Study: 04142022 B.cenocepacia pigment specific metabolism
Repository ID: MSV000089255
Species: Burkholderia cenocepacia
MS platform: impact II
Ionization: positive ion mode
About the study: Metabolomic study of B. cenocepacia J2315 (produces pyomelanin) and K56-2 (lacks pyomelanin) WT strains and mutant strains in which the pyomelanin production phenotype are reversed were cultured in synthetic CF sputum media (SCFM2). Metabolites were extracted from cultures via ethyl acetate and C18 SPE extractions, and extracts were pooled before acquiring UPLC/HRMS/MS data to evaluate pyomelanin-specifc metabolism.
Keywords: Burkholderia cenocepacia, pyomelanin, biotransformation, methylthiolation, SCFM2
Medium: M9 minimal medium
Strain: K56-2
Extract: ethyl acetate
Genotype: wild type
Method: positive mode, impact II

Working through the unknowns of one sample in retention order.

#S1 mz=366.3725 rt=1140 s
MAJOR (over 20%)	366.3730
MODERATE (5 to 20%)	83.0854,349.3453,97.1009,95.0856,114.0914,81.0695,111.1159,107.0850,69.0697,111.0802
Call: Tentatively the lipid FA 24:1 amide (C24H47NO, [M+H]+).
Peaks: m/z 366.3730 C24H48NO+ (precursor); m/z 349.3453 C24H45O+ loss of NH3; m/z 114.0914 C6H12NO+; m/z 111.1159 C8H15+; m/z 111.0802 C7H11O+; m/z 107.0850 C8H11+; m/z 97.1009 C7H13+; m/z 95.0856 C7H11+; m/z 83.0854 C6H11+; m/z 81.0695 C6H9+; m/z 69.0697 C5H9+

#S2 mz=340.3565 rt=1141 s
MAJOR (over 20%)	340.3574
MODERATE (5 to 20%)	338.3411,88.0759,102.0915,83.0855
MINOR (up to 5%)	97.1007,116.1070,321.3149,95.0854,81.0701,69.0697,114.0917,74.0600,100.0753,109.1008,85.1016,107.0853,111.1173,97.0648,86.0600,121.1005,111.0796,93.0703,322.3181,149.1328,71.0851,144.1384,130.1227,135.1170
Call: Composition C22H46NO+; not identified further. Likely class: Fatty Acyls.
Peaks: m/z 340.3574 C22H46NO+ (precursor); m/z 149.1328 C11H17+; m/z 144.1384 C8H18NO+; m/z 135.1170 C10H15+; m/z 130.1227 C7H16NO+; m/z 121.1005 C9H13+; m/z 116.1070 C6H14NO+; m/z 114.0917 C6H12NO+; m/z 111.1173 C8H15+; m/z 111.0796 C7H11O+; m/z 109.1008 C8H13+; m/z 107.0853 C8H11+; m/z 102.0915 C5H12NO+; m/z 100.0753 C5H10NO+; m/z 97.1007 C7H13+; m/z 97.0648 C6H9O+; m/z 95.0854 C7H11+; m/z 93.0703 C7H9+; m/z 88.0759 C4H10NO+; m/z 86.0600 C4H8NO+; m/z 85.1016 C6H13+; m/z 83.0855 C6H11+; m/z 81.0701 C6H9+; m/z 74.0600 C3H8NO+; m/z 71.0851 C5H11+; m/z 69.0697 C5H9+

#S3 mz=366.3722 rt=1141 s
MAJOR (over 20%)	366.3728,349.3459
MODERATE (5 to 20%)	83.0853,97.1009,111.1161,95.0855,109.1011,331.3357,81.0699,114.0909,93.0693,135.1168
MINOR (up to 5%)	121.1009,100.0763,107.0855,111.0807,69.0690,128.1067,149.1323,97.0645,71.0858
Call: Tentatively the lipid FA 24:1 amide (C24H47NO, [M+H]+).
Peaks: m/z 366.3728 C24H48NO+ (precursor); m/z 349.3459 C24H45O+ loss of NH3; m/z 331.3357 C24H43+ loss of H2O + NH3; m/z 149.1323 C11H17+; m/z 135.1168 C10H15+; m/z 128.1067 C7H14NO+; m/z 121.1009 C9H13+; m/z 114.0909 C6H12NO+; m/z 111.1161 C8H15+; m/z 111.0807 C7H11O+; m/z 109.1011 C8H13+; m/z 107.0855 C8H11+; m/z 100.0763 C5H10NO+; m/z 97.1009 C7H13+; m/z 97.0645 C6H9O+; m/z 95.0855 C7H11+; m/z 93.0693 C7H9+; m/z 83.0853 C6H11+; m/z 81.0699 C6H9+; m/z 71.0858 C5H11+; m/z 69.0690 C5H9+

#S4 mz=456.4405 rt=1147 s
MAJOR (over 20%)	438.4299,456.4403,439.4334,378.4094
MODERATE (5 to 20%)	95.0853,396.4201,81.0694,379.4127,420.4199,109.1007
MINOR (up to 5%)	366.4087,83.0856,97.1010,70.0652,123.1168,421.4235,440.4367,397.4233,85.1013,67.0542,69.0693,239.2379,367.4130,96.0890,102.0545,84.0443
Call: Likely the lipid Cer 28:0;O2 (C28H57NO3, [M+H]+).
Peaks: m/z 456.4403 C28H58NO3+ (precursor); m/z 438.4299 C28H56NO2+ loss of H2O; m/z 420.4199 C28H54NO+ loss of 2 H2O; m/z 396.4201 C26H54NO+ loss of C2H4O2; m/z 378.4094 C26H52N+ loss of C2H6O3; m/z 366.4087 C25H52N+ loss of C3H6O3; m/z 109.1007 C8H13+; m/z 95.0853 C7H11+; m/z 81.0694 C6H9+

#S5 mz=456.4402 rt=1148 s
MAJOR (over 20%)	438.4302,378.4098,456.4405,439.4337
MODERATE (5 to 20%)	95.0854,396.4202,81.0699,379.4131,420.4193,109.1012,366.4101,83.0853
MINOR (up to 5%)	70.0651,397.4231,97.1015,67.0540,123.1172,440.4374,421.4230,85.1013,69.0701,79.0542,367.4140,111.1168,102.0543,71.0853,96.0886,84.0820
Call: Likely the lipid Cer 28:0;O2 (C28H57NO3, [M+H]+).
Peaks: m/z 456.4405 C28H58NO3+ (precursor); m/z 438.4302 C28H56NO2+ loss of H2O; m/z 420.4193 C28H54NO+ loss of 2 H2O; m/z 396.4202 C26H54NO+ loss of C2H4O2; m/z 378.4098 C26H52N+ loss of C2H6O3; m/z 366.4101 C25H52N+ loss of C3H6O3; m/z 109.1012 C8H13+; m/z 97.1015 C7H13+; m/z 95.0854 C7H11+; m/z 83.0853 C6H11+; m/z 81.0699 C6H9+; m/z 70.0651 C4H8N+

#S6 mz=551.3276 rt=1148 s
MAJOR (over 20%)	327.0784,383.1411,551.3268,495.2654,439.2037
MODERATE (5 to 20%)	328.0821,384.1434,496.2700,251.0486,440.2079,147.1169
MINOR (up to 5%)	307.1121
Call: Tentatively bis(2,4-ditert-butylphenyl) phenyl phosphate, CC(C)(C)c1ccc(OP(=O)(Oc2ccccc2)Oc2ccc(C(C)(C)C)cc2C(C)(C)C)c(C(C)(C)C)c1 (C34H47O4P, [M+H]+). Likely class: Organic phosphoric acids and derivatives.
Peaks: m/z 551.3268 C34H48O4P+ (precursor); m/z 495.2654 C30H40O4P+ loss of C4H8; m/z 439.2037 C26H32O4P+; m/z 383.1411 C22H24O4P+; m/z 327.0784 C18H16O4P+; m/z 147.1169 C11H15+
Possible structures for C34H47O4P [M+H]+ (probability): bis(2,4-ditert-butylphenyl) phenyl phosphate, CC(C)(C)c1ccc(OP(=O)(Oc2ccccc2)Oc2ccc(C(C)(C)C)cc2C(C)(C)C)c(C(C)(C)C)c1: 69%; not listed: 31%

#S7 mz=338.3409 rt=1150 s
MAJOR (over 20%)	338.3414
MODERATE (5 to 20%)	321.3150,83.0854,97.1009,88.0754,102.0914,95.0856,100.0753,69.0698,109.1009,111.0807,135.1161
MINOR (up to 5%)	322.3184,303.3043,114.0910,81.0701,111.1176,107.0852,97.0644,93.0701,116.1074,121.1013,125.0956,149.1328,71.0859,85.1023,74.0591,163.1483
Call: Tentatively the lipid FA 22:1 amide (C22H43NO, [M+H]+).
Peaks: m/z 338.3414 C22H44NO+ (precursor); m/z 321.3150 C22H41O+ loss of NH3; m/z 303.3043 C22H39+ loss of H2O + NH3; m/z 163.1483 C12H19+; m/z 149.1328 C11H17+; m/z 135.1161 C10H15+; m/z 125.0956 C8H13O+; m/z 121.1013 C9H13+; m/z 116.1074 C6H14NO+; m/z 114.0910 C6H12NO+; m/z 111.0807 C7H11O+; m/z 109.1009 C8H13+; m/z 107.0852 C8H11+; m/z 102.0914 C5H12NO+; m/z 100.0753 C5H10NO+; m/z 97.1009 C7H13+; m/z 97.0644 C6H9O+; m/z 95.0856 C7H11+; m/z 93.0701 C7H9+; m/z 88.0754 C4H10NO+; m/z 83.0854 C6H11+; m/z 81.0701 C6H9+; m/z 74.0591 C3H8NO+; m/z 71.0859 C5H11+; m/z 69.0698 C5H9+

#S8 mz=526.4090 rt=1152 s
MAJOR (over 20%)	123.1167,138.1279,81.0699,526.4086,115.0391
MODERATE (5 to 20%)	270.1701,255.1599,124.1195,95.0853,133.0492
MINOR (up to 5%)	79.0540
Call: Tentative composition C30H56NO6+.
Peaks: m/z 526.4086 C30H56NO6+ (precursor); m/z 270.1701 C14H24NO4+; m/z 255.1599 C17H21NO+•; m/z 138.1279 C9H16N+; m/z 133.0492 C5H9O4+; m/z 123.1167 C9H15+; m/z 115.0391 C5H7O3+; m/z 95.0853 C7H11+; m/z 81.0699 C6H9+; m/z 79.0540 C6H7+

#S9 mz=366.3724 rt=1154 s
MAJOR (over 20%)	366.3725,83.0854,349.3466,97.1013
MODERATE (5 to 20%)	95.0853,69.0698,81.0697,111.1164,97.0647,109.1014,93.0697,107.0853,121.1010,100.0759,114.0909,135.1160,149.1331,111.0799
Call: C24H48NO+; most likely C24H47NO as [M+H]+. No structure assigned. Likely class: Fatty Acyls.
Peaks: m/z 366.3725 C24H48NO+ (precursor); m/z 349.3466 C24H45O+ loss of NH3; m/z 135.1160 C10H15+; m/z 121.1010 C9H13+; m/z 114.0909 C6H12NO+; m/z 111.1164 C8H15+; m/z 111.0799 C7H11O+; m/z 109.1014 C8H13+; m/z 107.0853 C8H11+; m/z 100.0759 C5H10NO+; m/z 97.1013 C7H13+; m/z 97.0647 C6H9O+; m/z 95.0853 C7H11+; m/z 93.0697 C7H9+; m/z 83.0854 C6H11+; m/z 81.0697 C6H9+; m/z 69.0698 C5H9+

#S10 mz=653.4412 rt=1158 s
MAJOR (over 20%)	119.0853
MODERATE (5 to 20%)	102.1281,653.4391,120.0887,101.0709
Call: Tentative composition C40H61O7+. This ion alone may not settle the call.
Peaks: m/z 653.4391 C40H61O7+ (precursor); m/z 119.0853 C9H11+

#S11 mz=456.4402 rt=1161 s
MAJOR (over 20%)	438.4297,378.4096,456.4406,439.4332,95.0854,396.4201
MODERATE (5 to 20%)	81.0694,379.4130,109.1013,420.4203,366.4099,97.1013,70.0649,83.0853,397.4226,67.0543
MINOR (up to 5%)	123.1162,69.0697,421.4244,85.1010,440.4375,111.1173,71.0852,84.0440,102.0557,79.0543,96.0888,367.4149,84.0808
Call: Likely the lipid Cer 28:0;O2 (C28H57NO3, [M+H]+).
Peaks: m/z 456.4406 C28H58NO3+ (precursor); m/z 438.4297 C28H56NO2+ loss of H2O; m/z 420.4203 C28H54NO+ loss of 2 H2O; m/z 396.4201 C26H54NO+ loss of C2H4O2; m/z 378.4096 C26H52N+ loss of C2H6O3; m/z 366.4099 C25H52N+ loss of C3H6O3; m/z 123.1162 C9H15+; m/z 109.1013 C8H13+; m/z 97.1013 C7H13+; m/z 95.0854 C7H11+; m/z 83.0853 C6H11+; m/z 81.0694 C6H9+; m/z 70.0649 C4H8N+; m/z 67.0543 C5H7+

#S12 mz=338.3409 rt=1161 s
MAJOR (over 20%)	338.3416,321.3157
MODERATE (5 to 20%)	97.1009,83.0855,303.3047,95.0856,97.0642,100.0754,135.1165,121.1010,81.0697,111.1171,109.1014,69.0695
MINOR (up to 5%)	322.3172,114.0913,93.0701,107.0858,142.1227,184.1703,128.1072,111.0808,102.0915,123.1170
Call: Tentatively the lipid FA 22:1 amide (C22H43NO, [M+H]+).
Peaks: m/z 338.3416 C22H44NO+ (precursor); m/z 321.3157 C22H41O+ loss of NH3; m/z 303.3047 C22H39+ loss of H2O + NH3; m/z 142.1227 C8H16NO+; m/z 135.1165 C10H15+; m/z 128.1072 C7H14NO+; m/z 123.1170 C9H15+; m/z 121.1010 C9H13+; m/z 114.0913 C6H12NO+; m/z 111.1171 C8H15+; m/z 111.0808 C7H11O+; m/z 109.1014 C8H13+; m/z 107.0858 C8H11+; m/z 102.0915 C5H12NO+; m/z 100.0754 C5H10NO+; m/z 97.1009 C7H13+; m/z 97.0642 C6H9O+; m/z 95.0856 C7H11+; m/z 93.0701 C7H9+; m/z 83.0855 C6H11+; m/z 81.0697 C6H9+; m/z 69.0695 C5H9+

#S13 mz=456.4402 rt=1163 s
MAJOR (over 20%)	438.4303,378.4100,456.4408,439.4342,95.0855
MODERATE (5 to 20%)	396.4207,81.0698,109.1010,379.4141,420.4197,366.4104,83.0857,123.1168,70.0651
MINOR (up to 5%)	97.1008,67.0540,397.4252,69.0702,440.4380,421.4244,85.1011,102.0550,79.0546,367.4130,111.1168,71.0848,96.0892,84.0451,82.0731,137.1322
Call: Likely the lipid Cer 28:0;O2 (C28H57NO3, [M+H]+).
Peaks: m/z 456.4408 C28H58NO3+ (precursor); m/z 438.4303 C28H56NO2+ loss of H2O; m/z 420.4197 C28H54NO+ loss of 2 H2O; m/z 396.4207 C26H54NO+ loss of C2H4O2; m/z 378.4100 C26H52N+ loss of C2H6O3; m/z 366.4104 C25H52N+ loss of C3H6O3; m/z 123.1168 C9H15+; m/z 109.1010 C8H13+; m/z 97.1008 C7H13+; m/z 95.0855 C7H11+; m/z 83.0857 C6H11+; m/z 81.0698 C6H9+; m/z 70.0651 C4H8N+; m/z 67.0540 C5H7+

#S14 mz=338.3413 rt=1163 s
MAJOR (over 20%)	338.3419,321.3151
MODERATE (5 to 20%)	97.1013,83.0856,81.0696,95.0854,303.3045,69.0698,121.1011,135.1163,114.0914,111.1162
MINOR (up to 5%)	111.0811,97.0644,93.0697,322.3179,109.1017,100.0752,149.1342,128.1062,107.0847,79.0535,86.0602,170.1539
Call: C22H44NO+; most likely C22H43NO as [M+H]+. No structure assigned. Likely class: Fatty Acyls.
Peaks: m/z 338.3419 C22H44NO+ (precursor); m/z 321.3151 C22H41O+ loss of NH3; m/z 303.3045 C22H39+ loss of H2O + NH3; m/z 170.1539 C10H20NO+; m/z 135.1163 C10H15+; m/z 128.1062 C7H14NO+; m/z 121.1011 C9H13+; m/z 114.0914 C6H12NO+; m/z 111.1162 C8H15+; m/z 109.1017 C8H13+; m/z 107.0847 C8H11+; m/z 100.0752 C5H10NO+; m/z 97.1013 C7H13+; m/z 97.0644 C6H9O+; m/z 95.0854 C7H11+; m/z 93.0697 C7H9+; m/z 86.0602 C4H8NO+; m/z 83.0856 C6H11+; m/z 81.0696 C6H9+; m/z 79.0535 C6H7+; m/z 69.0698 C5H9+

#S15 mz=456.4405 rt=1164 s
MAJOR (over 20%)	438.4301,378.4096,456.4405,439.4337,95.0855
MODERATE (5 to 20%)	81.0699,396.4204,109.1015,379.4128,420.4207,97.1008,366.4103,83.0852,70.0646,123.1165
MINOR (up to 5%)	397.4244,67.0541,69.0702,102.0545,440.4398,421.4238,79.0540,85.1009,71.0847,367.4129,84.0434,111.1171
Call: Likely the lipid Cer 28:0;O2 (C28H57NO3, [M+H]+).
Peaks: m/z 456.4405 C28H58NO3+ (precursor); m/z 438.4301 C28H56NO2+ loss of H2O; m/z 420.4207 C28H54NO+ loss of 2 H2O; m/z 396.4204 C26H54NO+ loss of C2H4O2; m/z 378.4096 C26H52N+ loss of C2H6O3; m/z 366.4103 C25H52N+ loss of C3H6O3; m/z 123.1165 C9H15+; m/z 109.1015 C8H13+; m/z 97.1008 C7H13+; m/z 95.0855 C7H11+; m/z 83.0852 C6H11+; m/z 81.0699 C6H9+; m/z 70.0646 C4H8N+; m/z 67.0541 C5H7+

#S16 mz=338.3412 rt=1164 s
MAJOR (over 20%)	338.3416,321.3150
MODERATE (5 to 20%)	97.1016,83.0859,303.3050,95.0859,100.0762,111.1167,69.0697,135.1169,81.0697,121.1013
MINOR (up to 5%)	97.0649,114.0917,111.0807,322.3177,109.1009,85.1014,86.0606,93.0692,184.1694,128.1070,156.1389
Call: Tentatively the lipid FA 22:1 amide (C22H43NO, [M+H]+).
Peaks: m/z 338.3416 C22H44NO+ (precursor); m/z 321.3150 C22H41O+ loss of NH3; m/z 303.3050 C22H39+ loss of H2O + NH3; m/z 184.1694 C11H22NO+; m/z 135.1169 C10H15+; m/z 128.1070 C7H14NO+; m/z 121.1013 C9H13+; m/z 114.0917 C6H12NO+; m/z 111.1167 C8H15+; m/z 111.0807 C7H11O+; m/z 109.1009 C8H13+; m/z 100.0762 C5H10NO+; m/z 97.1016 C7H13+; m/z 97.0649 C6H9O+; m/z 95.0859 C7H11+; m/z 93.0692 C7H9+; m/z 86.0606 C4H8NO+; m/z 85.1014 C6H13+; m/z 83.0859 C6H11+; m/z 81.0697 C6H9+; m/z 69.0697 C5H9+
